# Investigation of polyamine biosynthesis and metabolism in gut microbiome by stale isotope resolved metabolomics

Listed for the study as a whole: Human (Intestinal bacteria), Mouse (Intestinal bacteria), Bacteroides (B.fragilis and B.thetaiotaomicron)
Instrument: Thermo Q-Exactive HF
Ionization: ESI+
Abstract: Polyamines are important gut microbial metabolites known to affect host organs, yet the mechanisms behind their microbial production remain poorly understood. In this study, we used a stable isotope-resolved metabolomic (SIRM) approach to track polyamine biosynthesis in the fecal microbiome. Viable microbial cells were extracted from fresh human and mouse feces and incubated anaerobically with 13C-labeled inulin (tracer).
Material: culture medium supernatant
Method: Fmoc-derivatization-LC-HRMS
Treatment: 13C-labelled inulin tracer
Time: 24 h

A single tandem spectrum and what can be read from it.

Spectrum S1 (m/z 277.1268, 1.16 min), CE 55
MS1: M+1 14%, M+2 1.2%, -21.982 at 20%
277.1260, 1000 precursor | 232.1503, 138 | 74.0968, 122 C4H12N+ | 62.0123, 119 | 57.0708, 112 C4H9+
Call: C11H18N4NaO3+; most likely C11H18N4O3 as [M+Na]+. No structure assigned. This ion alone may not settle the call. Confidence 0.76.
